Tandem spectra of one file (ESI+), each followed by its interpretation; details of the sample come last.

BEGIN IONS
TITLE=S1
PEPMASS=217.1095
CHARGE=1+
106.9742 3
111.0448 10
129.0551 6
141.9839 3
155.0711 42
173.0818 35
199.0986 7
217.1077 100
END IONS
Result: Losses from the precursor: H2O to 199.0986. Low-mass fragments fit 173.0818 C8H13O4+, 155.0711 C8H11O3+, 129.0551 C6H9O3+, 111.0448 C6H7O2+. Formula: undetermined. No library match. Retention 1.2 min.

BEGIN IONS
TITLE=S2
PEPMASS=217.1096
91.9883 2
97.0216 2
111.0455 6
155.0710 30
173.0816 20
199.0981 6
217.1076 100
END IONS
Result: Losses from the precursor: H2O to 199.0981. Low-mass fragments fit 173.0816 C8H13O4+, 155.0710 C8H11O3+. Formula: undetermined. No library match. Retention 1.0 min.

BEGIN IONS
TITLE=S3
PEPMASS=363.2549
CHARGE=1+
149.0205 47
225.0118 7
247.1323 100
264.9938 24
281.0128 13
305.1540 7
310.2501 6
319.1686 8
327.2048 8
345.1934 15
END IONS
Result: Ion formula probably C22H35O4+. This scan alone may not settle the call. Retention 1.6 min.

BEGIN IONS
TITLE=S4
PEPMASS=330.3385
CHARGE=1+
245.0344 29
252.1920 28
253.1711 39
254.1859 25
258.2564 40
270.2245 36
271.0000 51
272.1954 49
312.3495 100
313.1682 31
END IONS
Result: Ion formula probably C20H44NO2+. This scan alone may not settle the call. Some main peaks are unassigned, so the spectrum may be mixed. Retention 1.1 min.

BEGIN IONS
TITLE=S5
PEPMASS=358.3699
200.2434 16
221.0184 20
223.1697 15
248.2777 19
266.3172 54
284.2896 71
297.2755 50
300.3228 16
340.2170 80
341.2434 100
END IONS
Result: Ion formula probably C22H48NO2+. This scan alone may not settle the call. Some main peaks are unassigned, so the spectrum may be mixed. Retention 0.7 min.

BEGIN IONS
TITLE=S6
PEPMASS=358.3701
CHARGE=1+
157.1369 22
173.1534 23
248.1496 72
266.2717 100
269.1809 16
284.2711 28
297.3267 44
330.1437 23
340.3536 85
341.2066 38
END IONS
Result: Ion formula probably C22H48NO2+. This scan alone may not settle the call. Some main peaks are unassigned, so the spectrum may be mixed. Retention 1.4 min.

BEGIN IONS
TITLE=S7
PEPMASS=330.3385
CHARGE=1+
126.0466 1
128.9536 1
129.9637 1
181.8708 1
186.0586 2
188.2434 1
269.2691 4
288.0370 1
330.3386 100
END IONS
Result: Ion formula probably C20H44NO2+. This scan alone may not settle the call. Retention 1.1 min.

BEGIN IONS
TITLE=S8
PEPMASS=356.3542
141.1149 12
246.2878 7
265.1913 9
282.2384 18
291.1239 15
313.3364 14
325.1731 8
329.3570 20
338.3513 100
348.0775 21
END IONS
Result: Ion formula probably C22H46NO2+. Some main peaks are unassigned, so the spectrum may be mixed. Retention 1.1 min.

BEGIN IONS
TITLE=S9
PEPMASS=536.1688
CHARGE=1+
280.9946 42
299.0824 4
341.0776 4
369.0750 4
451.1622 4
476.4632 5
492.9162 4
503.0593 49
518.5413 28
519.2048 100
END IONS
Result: Reads as siloxane background ion. This scan alone may not settle the call. Retention 1.6 min.

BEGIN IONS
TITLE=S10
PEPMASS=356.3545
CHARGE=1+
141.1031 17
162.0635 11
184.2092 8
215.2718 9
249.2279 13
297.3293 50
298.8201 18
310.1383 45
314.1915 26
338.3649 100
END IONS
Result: Ion formula probably C22H46NO2+. This scan alone may not settle the call. Some main peaks are unassigned, so the spectrum may be mixed. Retention 2.0 min.

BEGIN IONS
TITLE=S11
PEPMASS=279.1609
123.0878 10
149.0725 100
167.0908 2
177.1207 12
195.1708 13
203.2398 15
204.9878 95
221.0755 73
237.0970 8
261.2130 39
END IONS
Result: Ion formula probably C16H23O4+. This scan alone may not settle the call. Some main peaks are unassigned, so the spectrum may be mixed. Retention 1.8 min.

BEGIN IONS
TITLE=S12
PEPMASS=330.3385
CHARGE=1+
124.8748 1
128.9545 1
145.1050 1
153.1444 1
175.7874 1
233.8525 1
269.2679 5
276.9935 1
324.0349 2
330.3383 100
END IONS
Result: Ion formula C20H44NO2+; adduct and structure open. This scan alone may not settle the call. Retention 1.5 min.

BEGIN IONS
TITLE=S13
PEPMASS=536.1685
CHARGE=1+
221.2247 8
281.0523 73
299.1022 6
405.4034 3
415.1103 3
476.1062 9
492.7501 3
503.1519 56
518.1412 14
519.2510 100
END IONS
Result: Reads as siloxane background ion. This scan alone may not settle the call. Retention 0.9 min.

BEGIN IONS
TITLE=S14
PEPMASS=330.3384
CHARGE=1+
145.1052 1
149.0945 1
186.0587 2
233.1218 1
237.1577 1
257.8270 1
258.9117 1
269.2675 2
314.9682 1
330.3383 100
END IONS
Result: Ion formula probably C20H44NO2+. This scan alone may not settle the call. Retention 1.3 min.

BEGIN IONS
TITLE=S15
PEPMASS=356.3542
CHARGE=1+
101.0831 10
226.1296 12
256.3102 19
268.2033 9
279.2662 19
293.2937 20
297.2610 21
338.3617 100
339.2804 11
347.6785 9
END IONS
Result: Ion formula probably C22H46NO2+. This scan alone may not settle the call. Some main peaks are unassigned, so the spectrum may be mixed. Retention 1.3 min.

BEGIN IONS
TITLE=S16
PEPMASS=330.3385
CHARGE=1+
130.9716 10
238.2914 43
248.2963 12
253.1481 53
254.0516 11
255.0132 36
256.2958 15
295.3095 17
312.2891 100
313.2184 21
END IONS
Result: Ion formula probably C20H44NO2+. This scan alone may not settle the call. Some main peaks are unassigned, so the spectrum may be mixed. Retention 1.5 min.

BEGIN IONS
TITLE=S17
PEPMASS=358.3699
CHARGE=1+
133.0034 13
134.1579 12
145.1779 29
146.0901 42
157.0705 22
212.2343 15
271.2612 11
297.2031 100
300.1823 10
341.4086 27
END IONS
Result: Ion formula probably C22H48NO2+. Some main peaks are unassigned, so the spectrum may be mixed. Retention 1.0 min.

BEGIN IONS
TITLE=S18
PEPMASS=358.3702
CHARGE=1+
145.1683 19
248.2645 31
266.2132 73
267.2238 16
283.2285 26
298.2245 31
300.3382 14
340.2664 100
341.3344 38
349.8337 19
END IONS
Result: Ion formula probably C22H48NO2+. This scan alone may not settle the call. Some main peaks are unassigned, so the spectrum may be mixed. Retention 1.7 min.

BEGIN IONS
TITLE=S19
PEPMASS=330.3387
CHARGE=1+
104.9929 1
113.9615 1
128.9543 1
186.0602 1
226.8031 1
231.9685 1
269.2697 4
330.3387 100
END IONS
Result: Ion formula probably C20H44NO2+. This scan alone may not settle the call. Retention 1.8 min.

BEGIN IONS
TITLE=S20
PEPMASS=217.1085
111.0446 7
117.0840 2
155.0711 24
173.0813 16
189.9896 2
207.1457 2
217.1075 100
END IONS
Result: Low-mass fragments fit 155.0711 C8H11O3+, 111.0446 C6H7O2+. Ranked ion formulas (unconfirmed): C10H17O5+, score 0.30. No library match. Retention 1.8 min.

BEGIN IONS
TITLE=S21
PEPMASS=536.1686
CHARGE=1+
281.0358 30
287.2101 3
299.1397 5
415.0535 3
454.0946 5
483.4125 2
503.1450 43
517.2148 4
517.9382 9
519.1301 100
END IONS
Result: Reads as siloxane background ion. This scan alone may not settle the call. Retention 0.5 min.

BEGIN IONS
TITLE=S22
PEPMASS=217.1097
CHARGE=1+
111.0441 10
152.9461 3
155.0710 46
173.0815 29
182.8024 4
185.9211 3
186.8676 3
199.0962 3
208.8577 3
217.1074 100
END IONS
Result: Low-mass fragments fit 173.0815 C8H13O4+, 155.0710 C8H11O3+. Formula: undetermined. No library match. Retention 0.5 min.

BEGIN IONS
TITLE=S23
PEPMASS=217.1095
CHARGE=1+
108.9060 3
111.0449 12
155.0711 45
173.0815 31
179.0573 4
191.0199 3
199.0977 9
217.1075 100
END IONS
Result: Low-mass fragments fit 173.0815 C8H13O4+, 155.0711 C8H11O3+, 111.0449 C6H7O2+. Formula: undetermined. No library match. Retention 0.7 min.

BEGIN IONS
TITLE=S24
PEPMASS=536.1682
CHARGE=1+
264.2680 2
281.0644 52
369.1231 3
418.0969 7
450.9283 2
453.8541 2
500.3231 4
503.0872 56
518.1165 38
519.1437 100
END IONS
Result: Reads as siloxane background ion. This scan alone may not settle the call. Retention 1.1 min.

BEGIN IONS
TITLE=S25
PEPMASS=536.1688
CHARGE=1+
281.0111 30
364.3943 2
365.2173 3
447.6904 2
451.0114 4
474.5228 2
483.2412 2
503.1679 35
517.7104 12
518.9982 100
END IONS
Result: Reads as siloxane background ion. This scan alone may not settle the call. Retention 2.0 min.

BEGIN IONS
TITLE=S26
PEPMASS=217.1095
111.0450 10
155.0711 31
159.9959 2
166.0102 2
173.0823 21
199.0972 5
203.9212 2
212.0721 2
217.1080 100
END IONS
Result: Low-mass fragments fit 155.0711 C8H11O3+, 111.0450 C6H7O2+. Formula: undetermined. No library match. Retention 1.6 min.

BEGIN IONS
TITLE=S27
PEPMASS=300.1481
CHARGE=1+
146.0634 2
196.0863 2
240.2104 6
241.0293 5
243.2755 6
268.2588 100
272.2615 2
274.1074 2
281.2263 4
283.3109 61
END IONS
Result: Ion formula probably C14H23ClN3O2+. This scan alone may not settle the call. Some main peaks are unassigned, so the spectrum may be mixed. Retention 1.6 min.

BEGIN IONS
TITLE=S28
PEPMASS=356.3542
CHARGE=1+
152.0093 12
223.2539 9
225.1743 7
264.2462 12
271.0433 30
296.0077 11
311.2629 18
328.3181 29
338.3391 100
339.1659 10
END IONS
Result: Ion formula probably C22H46NO2+. This scan alone may not settle the call. Retention 0.8 min.

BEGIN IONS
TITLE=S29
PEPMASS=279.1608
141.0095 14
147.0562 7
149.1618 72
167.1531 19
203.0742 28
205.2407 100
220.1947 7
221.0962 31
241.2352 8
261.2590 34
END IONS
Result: Ion formula probably C16H23O4+. This scan alone may not settle the call. Some main peaks are unassigned, so the spectrum may be mixed. Retention 2.0 min.

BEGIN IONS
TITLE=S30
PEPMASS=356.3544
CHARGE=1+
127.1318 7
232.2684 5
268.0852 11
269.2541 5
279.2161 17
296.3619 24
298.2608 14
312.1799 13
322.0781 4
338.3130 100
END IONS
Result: Ion formula C22H46NO2+; adduct and structure open. This scan alone may not settle the call. Some main peaks are unassigned, so the spectrum may be mixed. Retention 1.7 min.

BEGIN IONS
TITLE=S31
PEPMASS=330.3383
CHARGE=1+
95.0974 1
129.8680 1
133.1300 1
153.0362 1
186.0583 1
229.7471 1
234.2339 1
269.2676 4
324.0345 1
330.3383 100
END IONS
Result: Ion formula probably C20H44NO2+. This scan alone may not settle the call. Retention 0.8 min.

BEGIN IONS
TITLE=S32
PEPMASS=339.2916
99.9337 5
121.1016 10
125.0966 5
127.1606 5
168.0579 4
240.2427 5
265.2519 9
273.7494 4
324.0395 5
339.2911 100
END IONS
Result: Ion formula probably C21H39O3+. This scan alone may not settle the call. Retention 1.9 min.

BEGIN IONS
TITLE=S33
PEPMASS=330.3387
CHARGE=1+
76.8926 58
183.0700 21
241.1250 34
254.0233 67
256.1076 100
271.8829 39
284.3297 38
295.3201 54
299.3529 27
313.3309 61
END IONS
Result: Ion formula probably C20H44NO2+. This scan alone may not settle the call. Some main peaks are unassigned, so the spectrum may be mixed. Retention 1.8 min.

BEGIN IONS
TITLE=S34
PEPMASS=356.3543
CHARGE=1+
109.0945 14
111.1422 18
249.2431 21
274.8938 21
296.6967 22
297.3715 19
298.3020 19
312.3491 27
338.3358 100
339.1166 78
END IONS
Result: Ion formula probably C22H46NO2+. This scan alone may not settle the call. Some main peaks are unassigned, so the spectrum may be mixed. Retention 1.8 min.

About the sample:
Species: Homo sapiens
Mass spectrometer: LTQ Orbitrap Velos
Study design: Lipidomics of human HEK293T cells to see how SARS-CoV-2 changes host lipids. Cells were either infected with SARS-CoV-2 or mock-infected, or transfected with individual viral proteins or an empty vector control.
Material: cells
Strain: HEK293T
Time: 48 h
Data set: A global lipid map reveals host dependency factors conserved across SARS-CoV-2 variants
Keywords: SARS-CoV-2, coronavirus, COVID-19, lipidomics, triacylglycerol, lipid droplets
